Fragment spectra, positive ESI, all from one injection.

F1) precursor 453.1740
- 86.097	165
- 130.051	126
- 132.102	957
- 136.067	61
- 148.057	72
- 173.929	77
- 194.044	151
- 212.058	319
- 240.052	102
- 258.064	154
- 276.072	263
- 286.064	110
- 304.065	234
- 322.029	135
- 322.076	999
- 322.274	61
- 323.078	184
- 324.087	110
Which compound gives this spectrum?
By mass alone: 130.051 C5H8NO3+, 86.097 C5H12N+. Often a marker: 86.097 (leucine or isoleucine immonium); isomers are possible. It comes off at 0.5 min.

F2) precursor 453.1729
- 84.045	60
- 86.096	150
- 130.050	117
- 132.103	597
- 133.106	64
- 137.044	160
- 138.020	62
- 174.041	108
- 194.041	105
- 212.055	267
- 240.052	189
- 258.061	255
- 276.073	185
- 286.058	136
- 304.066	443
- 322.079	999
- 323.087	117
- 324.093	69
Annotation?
By mass alone: 86.096 C5H12N+, 84.045 C4H6NO+. Often a marker: 86.096 (leucine or isoleucine immonium); isomers are possible. It comes off at 0.5 min.

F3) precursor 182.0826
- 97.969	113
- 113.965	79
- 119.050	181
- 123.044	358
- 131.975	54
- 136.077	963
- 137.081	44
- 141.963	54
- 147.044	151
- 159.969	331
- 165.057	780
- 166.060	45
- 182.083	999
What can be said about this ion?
Candidate ion formulas, none certain: C9H12NO3+ 0.85. The first would be C9H11NO3 as [M+H]+. Assuming C9H12NO3+: peaks explained: 165.057 C9H9O3+, 147.044 C9H7O2+, 136.077 C8H10NO+, 123.044 C7H7O2+, 119.050 C8H7O+. Losses from the precursor: NH3 to 165.057, CH2O2 to 136.077. It comes off at 0.5 min.

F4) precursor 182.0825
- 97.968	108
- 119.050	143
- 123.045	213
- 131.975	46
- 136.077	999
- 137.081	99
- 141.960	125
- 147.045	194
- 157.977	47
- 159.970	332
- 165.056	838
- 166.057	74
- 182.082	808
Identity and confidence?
Losses from the precursor: NH3 to 165.056, H2O + NH3 to 147.045, CH2O2 to 136.077. It comes off at 0.5 min.

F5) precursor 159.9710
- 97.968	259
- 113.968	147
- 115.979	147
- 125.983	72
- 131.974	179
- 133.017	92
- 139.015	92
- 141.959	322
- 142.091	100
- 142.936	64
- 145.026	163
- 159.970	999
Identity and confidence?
Reads as inorganic or metal-containing ion. It comes off at 0.6 min.

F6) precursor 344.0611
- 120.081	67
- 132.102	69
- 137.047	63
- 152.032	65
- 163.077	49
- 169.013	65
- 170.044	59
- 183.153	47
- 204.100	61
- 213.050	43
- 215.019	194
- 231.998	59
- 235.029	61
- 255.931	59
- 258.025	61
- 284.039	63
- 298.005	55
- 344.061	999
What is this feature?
Candidate ion formulas, none certain: C11H15NNaO10+ 0.12. Losses from the precursor: C2H4O2 to 284.039, C5H7NO3 to 215.019. It comes off at 0.6 min.

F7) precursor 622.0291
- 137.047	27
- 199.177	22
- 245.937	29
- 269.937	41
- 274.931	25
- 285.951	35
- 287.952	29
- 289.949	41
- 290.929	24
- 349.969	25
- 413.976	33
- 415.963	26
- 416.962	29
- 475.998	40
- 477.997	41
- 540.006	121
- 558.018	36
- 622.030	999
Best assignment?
Losses from the precursor: CH2O2 + H2O to 558.018. It comes off at 0.6 min.

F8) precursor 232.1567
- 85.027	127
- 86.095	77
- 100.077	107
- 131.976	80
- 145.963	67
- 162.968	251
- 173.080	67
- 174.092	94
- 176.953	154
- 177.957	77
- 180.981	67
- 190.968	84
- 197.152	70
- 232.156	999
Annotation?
The ion is C11H22NO4+. A better scan would help confirm this. It comes off at 0.6 min.

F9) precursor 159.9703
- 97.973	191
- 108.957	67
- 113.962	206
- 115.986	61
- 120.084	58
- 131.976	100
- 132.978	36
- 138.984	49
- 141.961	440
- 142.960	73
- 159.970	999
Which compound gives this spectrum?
Reads as inorganic or metal-containing ion. It comes off at 0.6 min.

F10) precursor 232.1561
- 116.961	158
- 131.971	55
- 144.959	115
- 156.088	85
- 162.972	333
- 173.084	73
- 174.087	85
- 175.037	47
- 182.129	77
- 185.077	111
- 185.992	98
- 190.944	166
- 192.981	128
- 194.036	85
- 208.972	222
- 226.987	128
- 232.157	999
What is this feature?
Tentative composition C11H22NO4+. A better scan would help confirm this. Much of the strong signal is not assigned to this ion. It comes off at 0.6 min.

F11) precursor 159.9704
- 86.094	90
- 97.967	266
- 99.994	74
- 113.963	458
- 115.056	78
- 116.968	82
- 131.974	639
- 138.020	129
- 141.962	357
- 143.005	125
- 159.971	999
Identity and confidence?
Reads as inorganic or metal-containing ion. It comes off at 0.6 min.

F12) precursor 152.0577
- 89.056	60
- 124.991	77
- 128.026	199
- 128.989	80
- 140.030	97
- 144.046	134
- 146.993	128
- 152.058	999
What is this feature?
The ion is C5H6N5O+. A better scan would help confirm this. It comes off at 0.7 min.

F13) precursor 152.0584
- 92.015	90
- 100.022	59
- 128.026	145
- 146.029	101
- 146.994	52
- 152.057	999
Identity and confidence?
Tentative composition C5H6N5O+. A better scan would help confirm this. It comes off at 0.7 min.

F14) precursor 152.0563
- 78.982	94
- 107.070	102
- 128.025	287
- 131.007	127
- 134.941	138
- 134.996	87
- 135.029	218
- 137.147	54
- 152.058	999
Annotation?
Tentative composition C5H6N5O+. A better scan would help confirm this. It comes off at 0.8 min.

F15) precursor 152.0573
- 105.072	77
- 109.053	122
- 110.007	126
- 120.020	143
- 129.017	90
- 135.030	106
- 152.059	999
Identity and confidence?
The ion is C5H6N5O+. It comes off at 0.8 min.

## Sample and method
Organism or sample type: Mus musculus
MS platform: maXis
Sample metadata: treatment: poly I:C, no Streptococcus; material: fetal brain
Study: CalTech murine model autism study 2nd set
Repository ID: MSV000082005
